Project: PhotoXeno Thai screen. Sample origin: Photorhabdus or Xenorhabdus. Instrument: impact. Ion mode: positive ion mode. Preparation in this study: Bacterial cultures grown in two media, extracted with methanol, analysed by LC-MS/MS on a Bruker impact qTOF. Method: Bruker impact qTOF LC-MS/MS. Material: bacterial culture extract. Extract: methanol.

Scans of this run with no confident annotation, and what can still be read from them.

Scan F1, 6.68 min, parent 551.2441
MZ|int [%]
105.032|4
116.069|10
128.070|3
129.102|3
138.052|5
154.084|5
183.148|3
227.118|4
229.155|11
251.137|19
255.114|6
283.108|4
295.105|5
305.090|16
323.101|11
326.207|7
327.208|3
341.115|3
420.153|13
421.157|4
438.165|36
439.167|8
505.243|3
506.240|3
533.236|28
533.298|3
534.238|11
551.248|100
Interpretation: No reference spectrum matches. Formula candidates: C29H35N4O7+ (100% of fragment height). Mass differences fit H2O to 533.236. Small ions: 116.069 C5H10NO2+.

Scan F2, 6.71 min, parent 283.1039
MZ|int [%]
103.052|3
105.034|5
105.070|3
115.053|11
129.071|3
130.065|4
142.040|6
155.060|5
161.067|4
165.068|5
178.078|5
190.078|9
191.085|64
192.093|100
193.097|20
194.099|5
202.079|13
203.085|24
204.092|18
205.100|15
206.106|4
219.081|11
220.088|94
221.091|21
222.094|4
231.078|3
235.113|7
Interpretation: Reads as calcium adduct ion (CaC13H23O2S+). Confidence 0.59.

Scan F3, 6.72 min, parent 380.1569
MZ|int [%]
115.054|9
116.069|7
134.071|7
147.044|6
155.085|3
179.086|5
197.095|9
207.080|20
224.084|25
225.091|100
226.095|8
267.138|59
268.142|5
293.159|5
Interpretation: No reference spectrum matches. Formula candidates: C21H22N3O4+ (96% of fragment height). Small ions: 116.069 C5H10NO2+.

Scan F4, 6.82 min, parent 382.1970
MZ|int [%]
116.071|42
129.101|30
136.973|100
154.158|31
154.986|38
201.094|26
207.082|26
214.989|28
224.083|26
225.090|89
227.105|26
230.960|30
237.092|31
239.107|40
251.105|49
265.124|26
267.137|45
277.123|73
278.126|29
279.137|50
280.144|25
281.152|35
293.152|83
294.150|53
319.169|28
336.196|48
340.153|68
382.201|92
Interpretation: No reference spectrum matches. Formula: undetermined. Mass differences fit C3H6 to 340.153. Small ions: 154.158 C10H20N+, 116.071 C5H10NO2+.

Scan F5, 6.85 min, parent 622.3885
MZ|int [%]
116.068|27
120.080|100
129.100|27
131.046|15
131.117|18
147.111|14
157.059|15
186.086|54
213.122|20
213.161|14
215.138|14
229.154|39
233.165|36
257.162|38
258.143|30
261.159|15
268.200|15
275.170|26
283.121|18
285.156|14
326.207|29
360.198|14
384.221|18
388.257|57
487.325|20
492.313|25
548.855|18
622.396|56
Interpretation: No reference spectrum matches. Formula: undetermined. Small ions: 116.068 C5H10NO2+.

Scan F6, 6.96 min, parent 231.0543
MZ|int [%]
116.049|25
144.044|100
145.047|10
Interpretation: Tentatively 3-(4,5-dihydro-1,3-thiazole-2-carbonyl)-1H-indole, O=C(C1=NCCS1)c1c[nH]c2ccccc12 (C12H10N2OS, [M+H]+). Likely class: Indoles and derivatives. Confidence 0.55.
Candidates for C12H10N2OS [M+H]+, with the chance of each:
3-(4,5-dihydro-1,3-thiazole-2-carbonyl)-1H-indole, O=C(C1=NCCS1)c1c[nH]c2ccccc12 55%
not listed 45%
Peaks:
116.049 = C8H6N+
144.044 = C9H6NO+ (C3H5NS lost)

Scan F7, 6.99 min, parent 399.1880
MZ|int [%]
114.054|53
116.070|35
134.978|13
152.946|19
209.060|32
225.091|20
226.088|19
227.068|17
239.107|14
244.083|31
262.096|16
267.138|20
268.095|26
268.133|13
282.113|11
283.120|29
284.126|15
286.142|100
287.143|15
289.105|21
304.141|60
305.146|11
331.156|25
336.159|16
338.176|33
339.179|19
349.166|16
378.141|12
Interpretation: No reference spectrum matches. Formula candidates: C22H27N2O5+ (92% of fragment height). Small ions: 116.070 C5H10NO2+.

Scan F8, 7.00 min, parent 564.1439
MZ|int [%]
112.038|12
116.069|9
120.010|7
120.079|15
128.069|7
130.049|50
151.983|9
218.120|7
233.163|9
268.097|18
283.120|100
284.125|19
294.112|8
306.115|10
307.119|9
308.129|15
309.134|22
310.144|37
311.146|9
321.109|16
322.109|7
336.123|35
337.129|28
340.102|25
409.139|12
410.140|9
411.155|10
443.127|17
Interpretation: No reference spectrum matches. Formula candidates: C29H26NO11+ (100% of fragment height). Small ions: 116.069 C5H10NO2+.

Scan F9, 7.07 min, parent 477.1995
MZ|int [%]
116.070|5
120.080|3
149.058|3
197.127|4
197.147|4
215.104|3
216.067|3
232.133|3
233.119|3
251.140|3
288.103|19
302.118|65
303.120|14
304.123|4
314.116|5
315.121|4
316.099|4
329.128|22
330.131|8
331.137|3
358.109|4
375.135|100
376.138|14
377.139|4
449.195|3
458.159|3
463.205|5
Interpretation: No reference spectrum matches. Formula candidates: C27H29N2O6+ (91% of fragment height).

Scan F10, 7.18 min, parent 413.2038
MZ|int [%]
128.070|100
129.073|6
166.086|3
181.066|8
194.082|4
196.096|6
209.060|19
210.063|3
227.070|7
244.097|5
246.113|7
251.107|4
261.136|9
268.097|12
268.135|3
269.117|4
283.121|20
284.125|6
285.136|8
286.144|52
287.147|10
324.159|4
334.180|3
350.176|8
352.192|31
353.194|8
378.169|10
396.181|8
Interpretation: Best ion formula, uncertain: C23H29N2O5+. Confidence 0.81.
Peaks:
128.070 = C6H10NO2+
181.066 = C13H9O+
196.096 = C10H14NO3+
209.060 = C14H9O2+
227.070 = C14H11O3+
244.097 = C14H14NO3+
246.113 = C14H16NO3+
261.136 = C18H17N2+
268.097 = C16H14NO3+
269.117 = C17H17O3+
283.121 = C20H15N2+
285.136 = C20H17N2+
286.144 = C17H20NO3+
324.159 = C20H22NO3+ (C3H7NO2 lost)
350.176 = C22H24NO3+ (CH5NO2 lost)
352.192 = C22H26NO3+ (CH3NO2 lost)
378.169 = C23H24NO4+ (H2O + NH3 lost)
396.181 = C23H26NO5+ (NH3 lost)

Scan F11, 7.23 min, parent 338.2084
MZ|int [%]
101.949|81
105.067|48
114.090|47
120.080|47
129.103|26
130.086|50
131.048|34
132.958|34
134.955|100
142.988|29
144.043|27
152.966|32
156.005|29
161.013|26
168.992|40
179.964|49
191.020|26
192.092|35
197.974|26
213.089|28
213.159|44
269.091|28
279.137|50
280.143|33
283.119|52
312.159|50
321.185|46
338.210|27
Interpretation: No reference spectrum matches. Formula: undetermined. Mass differences fit C3H9N to 279.137. Small ions: 129.103 C6H13N2O+.

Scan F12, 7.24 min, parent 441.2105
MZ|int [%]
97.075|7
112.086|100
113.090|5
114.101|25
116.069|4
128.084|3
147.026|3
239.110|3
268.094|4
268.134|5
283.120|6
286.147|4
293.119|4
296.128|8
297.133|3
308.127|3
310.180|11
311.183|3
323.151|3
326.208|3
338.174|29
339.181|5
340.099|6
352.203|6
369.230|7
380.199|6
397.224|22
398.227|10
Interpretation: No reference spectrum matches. Formula candidates: C23H29N4O5+ (88% of fragment height). Mass differences fit CO2 to 397.224.

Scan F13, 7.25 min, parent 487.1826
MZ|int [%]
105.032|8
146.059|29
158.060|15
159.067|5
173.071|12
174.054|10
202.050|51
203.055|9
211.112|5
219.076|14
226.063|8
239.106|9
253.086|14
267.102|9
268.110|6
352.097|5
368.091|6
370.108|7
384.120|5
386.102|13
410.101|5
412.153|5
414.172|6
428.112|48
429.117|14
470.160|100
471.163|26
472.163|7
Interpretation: Best ion formula, uncertain: C28H27N2O6+. Confidence 0.89.
Peaks:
105.032 = C7H5O+
146.059 = C9H8NO+
158.060 = C10H8NO+
173.071 = C10H9N2O+
174.054 = C10H8NO2+
202.050 = C11H8NO3+
211.112 = C15H15O+
219.076 = C11H11N2O3+
239.106 = C16H15O2+
253.086 = C16H13O3+
267.102 = C17H15O3+
268.110 = C20H14N+
352.097 = C23H14NO3+
368.091 = C23H14NO4+
370.108 = C23H16NO4+
384.120 = C24H18NO4+
386.102 = C23H16NO5+
410.101 = C25H16NO5+ (C3H11NO lost)
412.153 = C26H22NO4+ (C2H5NO2 lost)
414.172 = C26H24NO4+ (C2H3NO2 lost)
428.112 = C25H18NO6+ (C3H9N lost)
470.160 = C28H24NO6+ (NH3 lost)

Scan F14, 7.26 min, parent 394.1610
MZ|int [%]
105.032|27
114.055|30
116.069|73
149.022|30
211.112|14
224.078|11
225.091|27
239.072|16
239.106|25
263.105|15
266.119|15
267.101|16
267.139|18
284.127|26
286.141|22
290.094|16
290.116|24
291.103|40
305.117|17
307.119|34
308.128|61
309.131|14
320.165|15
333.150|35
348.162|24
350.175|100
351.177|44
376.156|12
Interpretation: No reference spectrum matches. Formula candidates: C23H24NO5+ (86% of fragment height); C20H28NO5S+ (94% of fragment height). Top candidate: [M+H]+ of C23H23NO5. If C23H24NO5+: fragment formulas: 376.156 C23H22NO4+, 350.175 C22H24NO3+, 333.150 C22H21O3+, 320.165 C21H22NO2+, 308.128 C19H18NO3+, 305.117 C20H17O3+, 290.116 C19H16NO2+, 290.094 C22H12N+, 286.141 C17H20NO3+, 284.127 C17H18NO3+, 267.139 C18H19O2+, 267.101 C17H15O3+, 266.119 C17H16NO2+, 263.105 C18H15O2+, 239.106 C16H15O2+, 225.091 C15H13O2+, 211.112 C15H15O+, 149.022 C8H5O3+, 116.069 C5H10NO2+, 114.055 C5H8NO2+, 105.032 C7H5O+.

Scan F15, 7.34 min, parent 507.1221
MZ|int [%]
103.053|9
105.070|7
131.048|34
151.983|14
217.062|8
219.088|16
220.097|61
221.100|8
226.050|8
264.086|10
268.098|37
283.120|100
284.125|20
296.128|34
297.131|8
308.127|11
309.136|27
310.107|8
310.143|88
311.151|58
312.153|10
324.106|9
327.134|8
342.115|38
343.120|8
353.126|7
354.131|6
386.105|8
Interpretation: Likely metal adduct ion. Confidence 0.56.
